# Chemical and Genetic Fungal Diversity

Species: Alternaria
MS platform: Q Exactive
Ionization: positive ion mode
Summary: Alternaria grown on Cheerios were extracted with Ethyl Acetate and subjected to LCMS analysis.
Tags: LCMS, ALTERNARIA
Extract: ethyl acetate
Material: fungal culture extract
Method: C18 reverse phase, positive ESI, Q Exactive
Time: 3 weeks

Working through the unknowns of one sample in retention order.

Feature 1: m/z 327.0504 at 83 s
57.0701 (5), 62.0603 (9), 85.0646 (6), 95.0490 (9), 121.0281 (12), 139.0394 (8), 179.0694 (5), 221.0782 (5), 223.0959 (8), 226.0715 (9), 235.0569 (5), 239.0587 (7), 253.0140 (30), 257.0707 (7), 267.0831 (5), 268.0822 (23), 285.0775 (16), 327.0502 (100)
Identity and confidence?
Small ions: 139.0394 C7H7O3+, 95.0490 C6H7O+, 85.0646 C5H9O+, 62.0603 C2H8NO+, 57.0701 C4H9+.

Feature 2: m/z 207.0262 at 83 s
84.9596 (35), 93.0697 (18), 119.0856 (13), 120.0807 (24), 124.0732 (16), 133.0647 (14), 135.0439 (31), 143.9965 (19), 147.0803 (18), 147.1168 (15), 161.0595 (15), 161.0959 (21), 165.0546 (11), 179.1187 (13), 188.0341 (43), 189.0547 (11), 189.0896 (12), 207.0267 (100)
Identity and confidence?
Not annotated.

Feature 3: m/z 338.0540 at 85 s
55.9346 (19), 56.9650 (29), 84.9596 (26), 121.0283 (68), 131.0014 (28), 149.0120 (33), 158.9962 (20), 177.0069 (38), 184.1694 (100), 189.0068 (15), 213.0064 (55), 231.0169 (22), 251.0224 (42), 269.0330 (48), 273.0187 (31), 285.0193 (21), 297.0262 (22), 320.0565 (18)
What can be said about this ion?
Unassigned.

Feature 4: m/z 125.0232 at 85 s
53.0388 (6, C4H5+ (C2O3 lost)), 55.0181 (7, C3H3O+ (C3H2O2 lost)), 55.0545 (7), 67.0542 (5), 69.0335 (31, C4H5O+ (C2O2 lost)), 69.0699 (6), 79.0177 (88, C5H3O+ (CH2O2 lost)), 79.0541 (58), 80.0574 (5), 81.0698 (27), 83.0490 (13), 84.9596 (11), 95.0490 (6), 97.0283 (77, C5H5O2+ (CO lost)), 97.0646 (27), 107.0489 (13), 107.0854 (6), 125.0231 (100, C6H5O3+ (precursor))
Best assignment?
Likely formula C6H4O3 ([M+H]+, ion C6H5O3+).
Chance of each structure for C6H4O3 [M+H]+: 0.03 2,5-Furandicarboxaldehyde, O=Cc1ccc(C=O)o1; 0.03 6-oxopyran-3-carbaldehyde, O=Cc1ccc(=O)oc1; 0.03 2-(5-oxofuran-2-ylidene)acetaldehyde, O=CC=C1C=CC(=O)O1; 0.03 7,8-dioxabicyclo[4.2.0]octa-1,3,5-trien-2-ol, Oc1cccc2ooc12; 0.88 something else

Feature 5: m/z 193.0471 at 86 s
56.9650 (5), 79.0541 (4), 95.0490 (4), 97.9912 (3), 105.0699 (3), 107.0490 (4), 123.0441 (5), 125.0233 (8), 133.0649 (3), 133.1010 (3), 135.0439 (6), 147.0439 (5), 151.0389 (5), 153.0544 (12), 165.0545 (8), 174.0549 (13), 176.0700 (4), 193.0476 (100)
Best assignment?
Ion formula C8H10NaO4+; adduct and structure open. This ion alone may not settle the call.

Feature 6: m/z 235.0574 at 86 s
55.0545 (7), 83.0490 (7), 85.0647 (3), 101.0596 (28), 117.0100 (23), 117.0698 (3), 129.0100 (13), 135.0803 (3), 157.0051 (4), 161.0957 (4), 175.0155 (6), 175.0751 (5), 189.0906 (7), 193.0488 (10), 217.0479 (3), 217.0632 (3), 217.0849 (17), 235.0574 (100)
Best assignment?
Ion formula probably C10H12NaO5+.

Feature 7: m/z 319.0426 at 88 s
81.0699 (27, C6H9+), 95.0490 (30, C6H7O+), 102.0912 (21), 118.0650 (27), 120.0576 (19, C8H8O+•), 121.0283 (43, C7H5O2+ (C6H7NaO6 lost)), 130.0650 (32), 172.0390 (18), 178.0415 (19), 179.0705 (33, C10H11O3+ (C3HNaO5 lost)), 218.1283 (26), 222.0497 (34), 247.0216 (26, C10H8NaO6+ (C3H4O2 lost)), 259.0212 (41, C11H8NaO6+ (C2H4O2 lost)), 272.0793 (35), 279.0837 (51), 289.0314 (100, C12H10NaO7+ (CH2O lost)), 301.0313 (74, C13H10NaO7+ (H2O lost))
What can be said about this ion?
Likely formula C13H12O8 ([M+Na]+, ion C13H12NaO8+).

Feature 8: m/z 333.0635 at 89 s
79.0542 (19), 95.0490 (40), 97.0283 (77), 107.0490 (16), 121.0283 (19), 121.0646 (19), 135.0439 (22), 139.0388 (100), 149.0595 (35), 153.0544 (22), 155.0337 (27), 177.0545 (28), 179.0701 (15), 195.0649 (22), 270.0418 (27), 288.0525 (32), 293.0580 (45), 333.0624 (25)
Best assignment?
Likely calcium adduct ion: CaC15H17O6+.

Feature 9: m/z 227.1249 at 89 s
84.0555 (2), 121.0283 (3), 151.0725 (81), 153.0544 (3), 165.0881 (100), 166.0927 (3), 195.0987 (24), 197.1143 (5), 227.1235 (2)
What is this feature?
Precursor loses CH4O to 195.0987. Ranked ion formulas (unconfirmed): C10H20NaO4+ 0.09.

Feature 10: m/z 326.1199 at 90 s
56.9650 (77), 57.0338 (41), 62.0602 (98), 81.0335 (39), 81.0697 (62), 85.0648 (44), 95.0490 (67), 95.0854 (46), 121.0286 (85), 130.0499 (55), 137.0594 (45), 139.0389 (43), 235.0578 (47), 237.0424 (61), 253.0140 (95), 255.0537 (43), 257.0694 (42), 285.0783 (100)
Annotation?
Precursor loses C3H9NO2 to 235.0578. Small ions: 139.0389 C7H7O3+, 130.0499 C5H8NO3+, 95.0854 C7H11+, 95.0490 C6H7O+, 85.0648 C5H9O+, 81.0697 C6H9+, 81.0335 C5H5O+, 62.0602 C2H8NO+, 57.0338 C3H5O+.

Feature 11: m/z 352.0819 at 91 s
95.0490 (17, C6H7O+), 97.0284 (9, C5H5O2+), 121.0285 (20, C7H5O2+), 121.0648 (12, C8H9O+), 125.0233 (11, C6H5O3+), 135.0440 (14, C8H7O2+), 136.0616 (31), 149.0598 (10, C9H9O2+), 151.0725 (25), 153.0543 (31, C8H9O3+ (C5H11Cl2N3O lost)), 177.0540 (13, C10H9O3+ (C3H11Cl2N3O lost)), 245.0248 (9, C10H11Cl2N2O+ (C3H9NO3 lost)), 257.0245 (16, C11H11Cl2N2O+ (C2H9NO3 lost)), 287.0342 (97, C12H13Cl2N2O2+ (CH7NO2 lost)), 299.0340 (100, C13H13Cl2N2O2+ (2 H2O + NH3 lost)), 311.0578 (15), 317.0450 (10, C13H15Cl2N2O3+ (H2O + NH3 lost)), 320.0557 (98, C12H16Cl2N3O3+ (CH4O lost))
What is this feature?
[M+NH4]+ of C13H16Cl2N2O4; best candidate, uncertain: CC(=O)Nc1ccc(C(O)C(CO)NC(=O)C(Cl)Cl)cc1. A better scan would help confirm this.
Chance of each structure for C13H16Cl2N2O4 [M+NH4]+: 0.60 CC(=O)Nc1ccc(C(O)C(CO)NC(=O)C(Cl)Cl)cc1; 0.40 something else

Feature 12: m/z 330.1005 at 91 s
56.9649 (9), 81.0698 (10, C6H9+), 89.0596 (22, C4H9O2+), 95.0491 (16, C6H7O+), 116.1069 (43, C6H14NO+), 120.0807 (9, C8H10N+), 121.0282 (11, C7H5O2+), 123.1166 (16, C9H15+), 125.0232 (17, C6H5O3+), 135.0440 (13, C8H7O2+ (C6H13NO4S lost)), 139.0391 (11, C7H7O3+ (C7H13NO3S lost)), 153.0545 (39, C8H9O3+ (C6H11NO3S lost)), 161.0593 (14, C10H9O2+ (C4H11NO4S lost)), 179.0700 (25, C10H11O3+ (C4H9NO3S lost)), 196.0428 (9, C9H10NO2S+ (C5H10O4 lost)), 206.0634 (23, C11H12NOS+ (C3H8O5 lost)), 252.0685 (100, C12H14NO3S+ (C2H6O3 lost)), 298.0741 (50, C13H16NO5S+ (CH4O lost))
Best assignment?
Likely formula C14H19NO6S ([M+H]+, ion C14H20NO6S+). A better scan would help confirm this.

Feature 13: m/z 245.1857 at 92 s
69.0699 (3), 86.0963 (100, C5H12N+ (C7H13NO3 lost)), 87.0996 (4), 91.0541 (15, C7H7+ (C5H18N2O3 lost)), 121.0282 (3), 123.0201 (4), 130.0650 (5, C9H8N+ (C3H17NO3 lost)), 132.1017 (4), 151.0725 (10), 153.0544 (4), 165.0881 (10), 175.0864 (14), 179.0703 (3), 181.0526 (8), 195.0986 (6), 199.0630 (38), 203.0814 (13), 245.1857 (7, C12H25N2O3+ (precursor))
Best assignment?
[M+H]+ of C12H24N2O3; a weak lead is H-Leu-Ile-OH, CCC(C)C(NC(=O)C(N)CC(C)C)C(=O)O or something close to it. Likely class: Carboxylic acids and derivatives.
Chance of each structure for C12H24N2O3 [M+H]+: 0.09 Isoleucylisoleucine, CCC(C)C(N)C(=O)NC(C(=O)O)C(C)CC; 0.08 H-Leu-Ile-OH, CCC(C)C(NC(=O)C(N)CC(C)C)C(=O)O; 0.07 Leucylleucine, CC(C)CC(N)C(=O)NC(CC(C)C)C(=O)O; 0.05 H-Ile-Leu-OH, CCC(C)C(N)C(=O)NC(CC(C)C)C(=O)O; 0.71 something else

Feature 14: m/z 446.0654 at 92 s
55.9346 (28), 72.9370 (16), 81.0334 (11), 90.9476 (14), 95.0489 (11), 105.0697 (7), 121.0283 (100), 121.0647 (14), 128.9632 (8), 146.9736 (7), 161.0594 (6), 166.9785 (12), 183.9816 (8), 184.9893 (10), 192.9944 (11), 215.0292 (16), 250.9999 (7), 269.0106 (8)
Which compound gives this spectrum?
Small ions: 121.0647 C8H9O+, 105.0697 C8H9+, 95.0489 C6H7O+, 81.0334 C5H5O+.

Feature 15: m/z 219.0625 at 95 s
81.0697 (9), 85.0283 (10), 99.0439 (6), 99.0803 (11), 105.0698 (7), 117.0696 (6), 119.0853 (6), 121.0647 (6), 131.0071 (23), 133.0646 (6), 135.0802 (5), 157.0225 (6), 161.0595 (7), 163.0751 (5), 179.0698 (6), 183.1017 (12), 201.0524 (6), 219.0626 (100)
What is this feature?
Precursor loses H2O to 201.0524. Small ions: 135.0802 C9H11O+, 121.0647 C8H9O+, 119.0853 C9H11+, 117.0696 C9H9+, 105.0698 C8H9+, 99.0803 C6H11O+, 99.0439 C5H7O2+, 85.0283 C4H5O2+, 81.0697 C6H9+.

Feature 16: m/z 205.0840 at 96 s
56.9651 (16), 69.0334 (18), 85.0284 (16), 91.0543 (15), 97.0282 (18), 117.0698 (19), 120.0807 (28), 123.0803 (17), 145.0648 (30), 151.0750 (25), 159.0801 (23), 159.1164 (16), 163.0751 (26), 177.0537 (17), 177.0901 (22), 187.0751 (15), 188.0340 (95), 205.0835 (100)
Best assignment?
Precursor loses CO to 177.0901, C2H4 to 177.0537. Small ions: 123.0803 C8H11O+, 117.0698 C9H9+, 97.0282 C5H5O2+, 91.0543 C7H7+, 85.0284 C4H5O2+, 69.0334 C4H5O+.

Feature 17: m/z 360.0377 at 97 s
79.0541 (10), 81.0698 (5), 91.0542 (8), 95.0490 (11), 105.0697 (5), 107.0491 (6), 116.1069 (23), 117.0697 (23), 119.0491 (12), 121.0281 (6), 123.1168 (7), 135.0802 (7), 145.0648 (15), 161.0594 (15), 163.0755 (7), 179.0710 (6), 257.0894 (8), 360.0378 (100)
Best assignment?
Small ions: 135.0802 C9H11O+, 123.1168 C9H15+, 117.0697 C9H9+, 116.1069 C6H14NO+, 107.0491 C7H7O+, 105.0697 C8H9+, 95.0490 C6H7O+, 91.0542 C7H7+, 81.0698 C6H9+, 79.0541 C6H7+. Ranked ion formulas (unconfirmed): C12H17ClNNaO6P+ 0.12.

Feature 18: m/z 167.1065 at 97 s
79.0542 (8, C6H7+ (C4H8O2 lost)), 81.0698 (5, C6H9+ (C4H6O2 lost)), 84.9596 (16), 93.0698 (9, C7H9+ (C3H6O2 lost)), 97.0647 (5, C6H9O+ (C4H6O lost)), 107.0854 (15, C8H11+ (C2H4O2 lost)), 111.0439 (4, C6H7O2+ (C4H8 lost)), 121.0646 (6, C8H9O+ (C2H6O lost)), 121.0758 (10), 121.1010 (9), 123.0201 (11), 123.0914 (10), 125.0596 (5, C7H9O2+ (C3H6 lost)), 132.0254 (7), 139.0862 (9), 149.0958 (7, C10H13O+ (H2O lost)), 149.1072 (3), 167.1063 (100, C10H15O2+ (precursor))
Best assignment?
Ion formula C10H15O2+; adduct and structure open. A better scan would help confirm this.
Chance of each structure for C10H14O2 [M+H]+: 0.09 Nepetalactone, CC1=COC(=O)C2C(C)CCC12; 0.08 Wine lactone, CC1=CC2OC(=O)C(C)C2CC1; 0.05 Mintlactone, CC1=C2CCC(C)CC2OC1=O; 0.78 something else

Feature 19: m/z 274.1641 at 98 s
79.0543 (8, C6H7+ (C7H17NO5 lost)), 81.0335 (9, C5H5O+ (C8H19NO4 lost)), 95.0491 (100, C6H7O+ (C7H17NO4 lost)), 105.0698 (8, C8H9+ (C5H15NO5 lost)), 121.0282 (8, C7H5O2+ (C6H19NO3 lost)), 123.0439 (44, C7H7O2+ (C6H17NO3 lost)), 133.0648 (13, C9H9O+ (C4H15NO4 lost)), 135.0439 (8, C8H7O2+ (C5H17NO3 lost)), 137.0236 (9, C7H5O3+ (C6H19NO2 lost)), 137.0597 (9, C8H9O2+ (C5H15NO3 lost)), 141.0546 (19, C7H9O3+ (C6H15NO2 lost)), 151.0749 (11), 161.0595 (19, C10H9O2+ (C3H15NO3 lost)), 163.0738 (8), 179.0702 (42, C10H11O3+ (C3H13NO2 lost)), 197.0807 (12, C10H13O4+ (C3H11NO lost)), 233.0751 (9), 257.0800 (26)
What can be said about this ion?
Likely formula C13H20O5 ([M+NH4]+, ion C13H24NO5+).

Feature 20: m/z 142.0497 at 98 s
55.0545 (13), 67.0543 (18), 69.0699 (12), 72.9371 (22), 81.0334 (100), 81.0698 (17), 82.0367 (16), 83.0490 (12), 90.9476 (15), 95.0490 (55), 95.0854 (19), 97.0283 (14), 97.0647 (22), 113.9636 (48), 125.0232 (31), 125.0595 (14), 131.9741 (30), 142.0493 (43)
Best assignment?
Ion formula C6H8NO3+; adduct and structure open. A better scan would help confirm this.

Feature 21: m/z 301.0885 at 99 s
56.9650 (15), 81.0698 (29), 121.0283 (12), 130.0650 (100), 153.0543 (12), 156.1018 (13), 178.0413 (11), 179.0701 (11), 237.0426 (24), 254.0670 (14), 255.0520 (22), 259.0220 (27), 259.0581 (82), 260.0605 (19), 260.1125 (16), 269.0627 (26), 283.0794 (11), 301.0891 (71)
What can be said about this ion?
Likely metal adduct ion.

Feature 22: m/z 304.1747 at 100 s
56.9650 (3), 69.0335 (5, C4H5O+), 95.0490 (4, C6H7O+), 97.0283 (2), 113.0596 (100, C6H9O2+ (C8H17NO4 lost)), 114.0630 (3), 121.0283 (13, C7H5O2+ (C7H21NO4 lost)), 123.0203 (2), 130.0649 (4), 131.0685 (4), 139.0389 (6, C7H7O3+ (C7H19NO3 lost)), 153.0543 (5, C8H9O3+ (C6H17NO3 lost)), 177.0537 (3), 203.0824 (2), 213.0759 (2), 237.0426 (2), 245.0928 (7), 274.9965 (3)
Identity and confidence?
Ion formula probably C14H26NO6+.

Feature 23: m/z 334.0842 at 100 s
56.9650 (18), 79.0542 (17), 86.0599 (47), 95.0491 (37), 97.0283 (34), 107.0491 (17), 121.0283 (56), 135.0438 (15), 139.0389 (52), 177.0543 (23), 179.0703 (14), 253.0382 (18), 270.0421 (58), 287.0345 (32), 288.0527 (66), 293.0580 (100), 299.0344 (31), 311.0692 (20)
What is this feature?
Likely calcium adduct ion: CaC17H19O3Na+.

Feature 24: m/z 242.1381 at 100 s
84.0443 (35), 86.0963 (85), 95.0491 (39, C6H7O+ (C6H13NO3 lost)), 102.0911 (20), 121.0282 (28, C7H5O2+ (C5H15NO2 lost)), 121.0645 (31, C8H9O+ (C4H11NO3 lost)), 122.0679 (25), 129.0654 (21), 137.0598 (37, C8H9O2+ (C4H11NO2 lost)), 137.0791 (26), 138.0631 (40), 155.0898 (21), 163.0746 (20, C10H11O2+ (C2H9NO2 lost)), 181.0852 (26, C10H13O3+ (C2H7NO lost)), 196.0425 (45), 197.1284 (100), 223.0927 (31), 225.1237 (44)
What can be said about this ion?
Ion formula probably C12H20NO4+.

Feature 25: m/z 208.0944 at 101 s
56.9650 (57), 84.9595 (82), 93.0698 (49, C7H9+ (C2H6NNaO3 lost)), 107.0103 (50, C4H4NaO2+ (C5H11NO lost)), 108.0442 (44, C6H6NO+ (C3H9NaO2 lost)), 120.0806 (76, C8H10N+ (CH5NaO3 lost)), 121.0282 (71, C7H5O2+ (C2H10NNaO lost)), 121.0646 (42, C8H9O+ (CH6NNaO2 lost)), 124.0732 (96, C5H11NNaO+ (C4H4O2 lost)), 135.0440 (63, C8H7O2+ (CH8NNaO lost)), 143.9967 (45), 149.0232 (85), 149.0596 (54, C9H9O2+ (H6NNaO lost)), 151.0388 (51), 163.0751 (64), 167.0699 (52, C9H11O3+ (H4NNa lost)), 191.0693 (54), 208.0950 (100, C9H15NNaO3+ (precursor))
What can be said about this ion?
Likely formula C9H15NO3 ([M+Na]+, ion C9H15NNaO3+). This ion alone may not settle the call.
